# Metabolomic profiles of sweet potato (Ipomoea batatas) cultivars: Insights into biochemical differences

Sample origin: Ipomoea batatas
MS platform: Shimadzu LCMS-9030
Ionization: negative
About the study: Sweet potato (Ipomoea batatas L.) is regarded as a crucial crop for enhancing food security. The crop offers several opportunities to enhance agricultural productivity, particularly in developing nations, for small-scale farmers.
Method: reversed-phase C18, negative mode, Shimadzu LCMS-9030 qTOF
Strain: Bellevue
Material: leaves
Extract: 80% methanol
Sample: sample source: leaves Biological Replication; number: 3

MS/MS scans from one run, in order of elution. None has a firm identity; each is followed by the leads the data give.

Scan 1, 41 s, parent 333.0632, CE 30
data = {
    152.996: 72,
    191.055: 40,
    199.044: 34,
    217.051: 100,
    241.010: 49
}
Best ion formula, uncertain: C16H13O8-. A better scan would help confirm this.

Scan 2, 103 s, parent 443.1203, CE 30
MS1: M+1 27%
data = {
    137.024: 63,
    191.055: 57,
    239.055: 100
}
Best ion formula, uncertain: C19H23O12-.
Peak assignments: 137.024: C7H5O3-; 239.055: C11H11O6-

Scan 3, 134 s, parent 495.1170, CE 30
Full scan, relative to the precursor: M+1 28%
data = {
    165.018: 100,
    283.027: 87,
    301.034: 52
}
Best ion formula, uncertain: C22H23O13-. A better scan would help confirm this.

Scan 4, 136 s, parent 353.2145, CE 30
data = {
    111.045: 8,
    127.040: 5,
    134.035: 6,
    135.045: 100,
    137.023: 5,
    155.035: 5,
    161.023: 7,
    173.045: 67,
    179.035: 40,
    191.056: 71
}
No formula scored well. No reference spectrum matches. The spectrum may be mixed.

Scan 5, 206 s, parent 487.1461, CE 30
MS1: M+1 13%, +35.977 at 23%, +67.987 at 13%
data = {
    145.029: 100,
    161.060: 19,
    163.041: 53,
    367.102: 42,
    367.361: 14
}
Composition C21H27O13-; not identified further.
Peak assignments: 145.029: C9H5O2-; 161.060: C10H9O2-; 163.041: C9H7O3-; 367.102: C17H19O9-
Possible structures for C20H26O11 [M+HCOO]- (probability): Regaloside B, CC(=O)OCC(COC(=O)C=Cc1ccc(O)cc1)OC1OC(CO)C(O)C(O)C1O, p=0.28; other, p=0.72

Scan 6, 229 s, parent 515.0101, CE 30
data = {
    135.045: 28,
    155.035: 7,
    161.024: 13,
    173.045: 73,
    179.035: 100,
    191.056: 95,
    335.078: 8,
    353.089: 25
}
Fragments with one fitting formula: 173.045 C7H9O5-, 155.035 C7H7O4-. No formula scored well. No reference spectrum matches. The spectrum may be mixed.

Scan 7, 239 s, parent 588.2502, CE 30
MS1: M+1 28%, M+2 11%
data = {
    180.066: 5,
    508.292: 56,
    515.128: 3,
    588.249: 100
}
Formula candidates: C27H44NO9P2- 0.65. The first would be C27H45NO9P2 as [M-H]-. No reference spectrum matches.

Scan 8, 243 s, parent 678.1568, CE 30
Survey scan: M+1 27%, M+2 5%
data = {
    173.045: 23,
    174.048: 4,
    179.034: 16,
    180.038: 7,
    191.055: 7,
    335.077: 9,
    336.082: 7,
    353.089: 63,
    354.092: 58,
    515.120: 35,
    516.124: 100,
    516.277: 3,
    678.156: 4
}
Composition C34H29O15-; not identified further. What was isolated is the M+1 isotope of that ion.

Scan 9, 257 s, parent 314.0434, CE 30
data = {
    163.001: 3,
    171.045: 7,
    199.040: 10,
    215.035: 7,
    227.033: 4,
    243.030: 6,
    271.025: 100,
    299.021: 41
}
Formula candidates: C12H13NO7P- 0.85. The first would be C12H14NO7P as [M-H]-. If C12H13NO7P-: peaks explained: 215.035 C12H7O4-, 171.045 C11H7O2-. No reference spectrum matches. The spectrum may be mixed.

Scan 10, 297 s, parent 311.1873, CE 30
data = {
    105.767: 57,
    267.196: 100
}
Best ion formula, uncertain: C17H27O5-. This ion alone may not settle the call.
Peak assignments: 267.196: C16H27O3- (CO2 lost)

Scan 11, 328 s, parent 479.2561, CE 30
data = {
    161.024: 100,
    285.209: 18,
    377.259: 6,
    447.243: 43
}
Best ion formula, uncertain: C28H35N2O5-.
Peak assignments: 161.024: C9H5O3-; 285.209: C19H27NO-•; 377.259: C25H33N2O-
Possible structures for C28H36N2O5 [M-H]- (probability): CCCCCCCNC(=O)Oc1cccc(CN(C)CCCOc2ccc3ccc(=O)oc3c2)c1, p=0.12; other, p=0.88

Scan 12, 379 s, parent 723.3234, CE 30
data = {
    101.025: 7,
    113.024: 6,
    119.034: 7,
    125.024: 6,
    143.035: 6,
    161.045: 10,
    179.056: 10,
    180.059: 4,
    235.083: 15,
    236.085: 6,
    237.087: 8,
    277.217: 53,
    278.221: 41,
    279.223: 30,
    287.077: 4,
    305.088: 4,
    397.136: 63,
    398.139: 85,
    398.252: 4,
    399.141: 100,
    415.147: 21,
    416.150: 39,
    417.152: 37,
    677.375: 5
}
Fragments with one fitting formula: 125.024 C6H5O3-, 113.024 C5H5O3-, 101.025 C4H5O3-. No formula scored well. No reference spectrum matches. The spectrum may be mixed.

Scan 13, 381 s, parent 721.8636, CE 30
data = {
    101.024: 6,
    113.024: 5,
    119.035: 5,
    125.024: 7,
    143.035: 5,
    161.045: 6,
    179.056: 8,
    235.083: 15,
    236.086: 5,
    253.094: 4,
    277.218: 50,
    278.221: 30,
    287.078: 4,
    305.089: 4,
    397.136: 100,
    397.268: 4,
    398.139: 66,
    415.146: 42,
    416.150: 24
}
Fragments with one fitting formula: 161.045 C6H9O5-, 125.024 C6H5O3-, 101.024 C4H5O3-. No formula scored well. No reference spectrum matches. The spectrum may be mixed.

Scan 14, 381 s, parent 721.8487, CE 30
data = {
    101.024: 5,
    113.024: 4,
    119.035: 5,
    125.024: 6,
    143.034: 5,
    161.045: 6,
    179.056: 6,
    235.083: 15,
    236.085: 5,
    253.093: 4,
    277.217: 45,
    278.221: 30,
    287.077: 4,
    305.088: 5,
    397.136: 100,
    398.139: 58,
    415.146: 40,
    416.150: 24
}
Fragments with one fitting formula: 161.045 C6H9O5-, 125.024 C6H5O3-, 101.024 C4H5O3-. No formula scored well. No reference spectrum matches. The spectrum may be mixed.

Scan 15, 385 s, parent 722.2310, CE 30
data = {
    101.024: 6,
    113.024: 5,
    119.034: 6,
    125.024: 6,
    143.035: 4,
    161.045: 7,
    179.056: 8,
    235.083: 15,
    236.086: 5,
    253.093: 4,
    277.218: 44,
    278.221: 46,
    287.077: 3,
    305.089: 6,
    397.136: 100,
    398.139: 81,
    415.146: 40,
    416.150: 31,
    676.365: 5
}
Fragments with one fitting formula: 125.024 C6H5O3-, 113.024 C5H5O3-, 101.024 C4H5O3-. No formula scored well. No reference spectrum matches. The spectrum may be mixed.

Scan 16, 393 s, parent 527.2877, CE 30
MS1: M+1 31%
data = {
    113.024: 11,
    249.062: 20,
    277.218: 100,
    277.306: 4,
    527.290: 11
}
Ion C27H43O10-, likely [M-H]- of C27H44O10; structure open.

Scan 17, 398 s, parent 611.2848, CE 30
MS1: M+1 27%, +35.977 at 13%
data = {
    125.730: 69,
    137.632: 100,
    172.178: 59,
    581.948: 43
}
Composition C27H48O13P-; not identified further. This ion alone may not settle the call. Some main peaks are unassigned, so the spectrum may be mixed.

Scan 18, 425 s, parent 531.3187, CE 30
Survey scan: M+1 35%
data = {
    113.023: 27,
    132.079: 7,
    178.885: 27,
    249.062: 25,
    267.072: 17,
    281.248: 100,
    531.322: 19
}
Best ion formula, uncertain: C27H47O10-.
Peak assignments: 249.062: C9H13O8-; 267.072: C9H15O9-; 281.248: C18H33O2-; 531.322: C27H47O10- (precursor)

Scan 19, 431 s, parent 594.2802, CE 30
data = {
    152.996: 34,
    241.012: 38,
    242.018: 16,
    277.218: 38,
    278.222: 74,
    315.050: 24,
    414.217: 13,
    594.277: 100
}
Best ion formula, uncertain: C27H46O12P-. What was isolated is the M+1 isotope of that ion.
